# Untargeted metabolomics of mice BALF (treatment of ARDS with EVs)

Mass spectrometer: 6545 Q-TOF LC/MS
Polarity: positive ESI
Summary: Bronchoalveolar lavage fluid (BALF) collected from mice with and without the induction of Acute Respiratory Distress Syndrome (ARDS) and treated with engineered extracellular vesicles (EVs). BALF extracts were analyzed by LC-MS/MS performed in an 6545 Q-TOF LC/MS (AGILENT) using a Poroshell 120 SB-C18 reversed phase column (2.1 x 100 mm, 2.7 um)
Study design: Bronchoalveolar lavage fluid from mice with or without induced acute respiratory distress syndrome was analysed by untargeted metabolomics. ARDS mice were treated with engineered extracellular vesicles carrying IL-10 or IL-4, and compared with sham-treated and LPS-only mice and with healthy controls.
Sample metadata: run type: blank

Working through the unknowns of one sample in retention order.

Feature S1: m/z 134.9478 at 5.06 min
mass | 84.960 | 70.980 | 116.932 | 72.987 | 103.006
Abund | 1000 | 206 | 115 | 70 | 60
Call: Reads as inorganic or metal-containing ion.

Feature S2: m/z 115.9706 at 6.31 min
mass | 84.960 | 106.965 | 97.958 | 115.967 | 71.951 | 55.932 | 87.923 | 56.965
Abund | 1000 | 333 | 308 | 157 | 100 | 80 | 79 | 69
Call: Reads as inorganic or metal-containing ion.

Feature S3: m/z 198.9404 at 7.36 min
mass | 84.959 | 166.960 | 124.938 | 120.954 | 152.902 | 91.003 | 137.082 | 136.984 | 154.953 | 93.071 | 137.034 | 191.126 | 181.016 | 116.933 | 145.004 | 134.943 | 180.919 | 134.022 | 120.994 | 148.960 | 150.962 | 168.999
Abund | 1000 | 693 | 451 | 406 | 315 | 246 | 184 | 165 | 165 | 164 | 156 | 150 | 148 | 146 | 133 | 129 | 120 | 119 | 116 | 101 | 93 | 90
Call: Unknown.

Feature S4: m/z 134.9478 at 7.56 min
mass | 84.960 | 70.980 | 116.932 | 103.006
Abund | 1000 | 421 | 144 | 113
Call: Reads as inorganic or metal-containing ion.

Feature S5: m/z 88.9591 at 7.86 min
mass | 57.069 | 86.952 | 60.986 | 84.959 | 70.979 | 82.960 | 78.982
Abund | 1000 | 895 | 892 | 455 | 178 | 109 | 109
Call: Reads as inorganic or metal-containing ion.

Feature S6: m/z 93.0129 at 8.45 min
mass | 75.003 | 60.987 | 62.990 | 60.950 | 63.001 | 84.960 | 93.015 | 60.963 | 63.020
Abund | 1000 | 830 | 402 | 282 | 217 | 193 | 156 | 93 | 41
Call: Neutral losses: H2O to 75.003, CH2O to 63.001, CH4O to 60.987.

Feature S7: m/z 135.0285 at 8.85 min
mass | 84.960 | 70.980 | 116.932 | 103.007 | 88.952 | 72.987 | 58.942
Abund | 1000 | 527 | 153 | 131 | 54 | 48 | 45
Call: Reads as inorganic or metal-containing ion.

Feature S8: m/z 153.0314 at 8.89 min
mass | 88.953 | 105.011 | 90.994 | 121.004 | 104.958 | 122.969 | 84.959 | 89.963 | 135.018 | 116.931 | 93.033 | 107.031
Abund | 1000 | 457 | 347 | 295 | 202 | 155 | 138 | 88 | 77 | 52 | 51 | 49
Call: Best ion formula, uncertain: C4H10O4P+. Much of the strong signal is not assigned to this ion.

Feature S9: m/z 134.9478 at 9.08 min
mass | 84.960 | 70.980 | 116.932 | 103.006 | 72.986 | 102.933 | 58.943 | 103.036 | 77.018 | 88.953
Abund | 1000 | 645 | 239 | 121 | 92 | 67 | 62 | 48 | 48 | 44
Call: Reads as inorganic or metal-containing ion.

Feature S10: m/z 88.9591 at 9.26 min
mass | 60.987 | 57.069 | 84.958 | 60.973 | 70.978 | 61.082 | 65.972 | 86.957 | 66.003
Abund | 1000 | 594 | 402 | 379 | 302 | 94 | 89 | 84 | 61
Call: Reads as inorganic or metal-containing ion.

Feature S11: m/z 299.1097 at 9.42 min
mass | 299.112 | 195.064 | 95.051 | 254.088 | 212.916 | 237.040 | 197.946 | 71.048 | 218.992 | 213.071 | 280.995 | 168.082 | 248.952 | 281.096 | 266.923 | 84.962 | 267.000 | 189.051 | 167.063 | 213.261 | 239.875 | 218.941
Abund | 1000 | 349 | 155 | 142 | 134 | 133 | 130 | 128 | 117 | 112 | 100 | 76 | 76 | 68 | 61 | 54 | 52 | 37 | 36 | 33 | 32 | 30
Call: Neutral losses: CH3NO to 254.088.

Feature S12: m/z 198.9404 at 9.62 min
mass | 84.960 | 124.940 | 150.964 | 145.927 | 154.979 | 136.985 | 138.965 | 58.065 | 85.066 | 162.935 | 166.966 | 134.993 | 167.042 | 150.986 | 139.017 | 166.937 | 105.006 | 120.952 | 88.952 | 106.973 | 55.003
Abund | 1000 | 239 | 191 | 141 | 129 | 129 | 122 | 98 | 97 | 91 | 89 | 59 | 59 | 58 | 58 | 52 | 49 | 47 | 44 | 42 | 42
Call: Neutral losses: C2H2O3 to 124.940.

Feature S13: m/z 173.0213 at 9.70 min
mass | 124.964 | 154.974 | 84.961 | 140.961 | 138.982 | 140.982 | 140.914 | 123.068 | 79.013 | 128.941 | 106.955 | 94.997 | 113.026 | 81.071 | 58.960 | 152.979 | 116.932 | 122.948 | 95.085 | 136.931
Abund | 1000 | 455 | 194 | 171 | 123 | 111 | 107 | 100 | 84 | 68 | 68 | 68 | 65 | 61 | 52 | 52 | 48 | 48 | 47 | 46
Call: Reads as inorganic or metal-containing ion.

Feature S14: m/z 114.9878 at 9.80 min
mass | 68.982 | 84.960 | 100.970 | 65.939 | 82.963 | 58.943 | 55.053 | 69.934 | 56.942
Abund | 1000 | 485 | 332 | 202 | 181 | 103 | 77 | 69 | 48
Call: Reads as inorganic or metal-containing ion.

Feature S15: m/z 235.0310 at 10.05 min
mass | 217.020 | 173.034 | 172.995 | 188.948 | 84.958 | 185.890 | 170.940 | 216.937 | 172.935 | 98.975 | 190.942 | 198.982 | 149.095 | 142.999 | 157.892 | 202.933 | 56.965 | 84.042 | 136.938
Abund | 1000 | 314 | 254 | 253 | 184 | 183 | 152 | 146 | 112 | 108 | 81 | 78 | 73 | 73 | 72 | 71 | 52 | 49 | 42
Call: Neutral losses: H2O to 217.020.

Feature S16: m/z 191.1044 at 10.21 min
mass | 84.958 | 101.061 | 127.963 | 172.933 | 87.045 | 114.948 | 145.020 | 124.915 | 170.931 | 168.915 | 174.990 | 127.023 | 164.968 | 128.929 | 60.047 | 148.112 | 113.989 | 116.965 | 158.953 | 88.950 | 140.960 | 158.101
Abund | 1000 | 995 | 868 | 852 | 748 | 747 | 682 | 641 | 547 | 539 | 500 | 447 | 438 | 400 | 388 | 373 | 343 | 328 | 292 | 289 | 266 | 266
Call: No confident match or formula.

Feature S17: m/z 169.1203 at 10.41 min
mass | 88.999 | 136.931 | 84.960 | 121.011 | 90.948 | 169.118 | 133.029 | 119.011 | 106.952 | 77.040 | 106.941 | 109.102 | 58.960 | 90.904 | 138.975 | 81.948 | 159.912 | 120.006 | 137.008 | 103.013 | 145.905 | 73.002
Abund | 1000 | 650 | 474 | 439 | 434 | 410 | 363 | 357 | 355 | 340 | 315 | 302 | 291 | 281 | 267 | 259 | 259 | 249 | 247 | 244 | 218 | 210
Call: Not annotated.

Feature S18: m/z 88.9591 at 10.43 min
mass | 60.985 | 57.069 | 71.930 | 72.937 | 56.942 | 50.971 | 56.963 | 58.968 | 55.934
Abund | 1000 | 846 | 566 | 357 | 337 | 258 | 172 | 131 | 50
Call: Reads as inorganic or metal-containing ion.

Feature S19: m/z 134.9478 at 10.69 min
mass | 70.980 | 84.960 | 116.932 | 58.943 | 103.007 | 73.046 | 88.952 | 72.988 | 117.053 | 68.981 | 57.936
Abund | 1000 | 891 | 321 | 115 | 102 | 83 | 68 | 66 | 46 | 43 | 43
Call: Reads as inorganic or metal-containing ion.

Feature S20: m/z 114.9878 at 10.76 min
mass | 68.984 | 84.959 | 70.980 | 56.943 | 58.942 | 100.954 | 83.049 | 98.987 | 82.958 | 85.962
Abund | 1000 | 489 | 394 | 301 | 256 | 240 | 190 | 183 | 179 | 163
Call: Reads as inorganic or metal-containing ion.

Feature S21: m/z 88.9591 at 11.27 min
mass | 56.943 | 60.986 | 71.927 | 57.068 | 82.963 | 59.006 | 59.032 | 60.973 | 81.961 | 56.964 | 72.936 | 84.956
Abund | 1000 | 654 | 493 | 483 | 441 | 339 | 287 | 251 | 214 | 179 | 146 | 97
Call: Reads as inorganic or metal-containing ion. This scan alone may not settle the call.

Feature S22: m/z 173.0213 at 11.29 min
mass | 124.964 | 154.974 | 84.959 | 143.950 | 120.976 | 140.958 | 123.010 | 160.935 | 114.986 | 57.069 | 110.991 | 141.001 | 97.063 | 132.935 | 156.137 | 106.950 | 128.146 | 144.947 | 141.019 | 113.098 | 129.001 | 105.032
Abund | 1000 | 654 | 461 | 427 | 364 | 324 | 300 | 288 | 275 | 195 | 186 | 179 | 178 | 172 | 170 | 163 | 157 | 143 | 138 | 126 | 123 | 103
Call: Best ion formula, uncertain: C3H10O6P+. Much of the strong signal is not assigned to this ion.
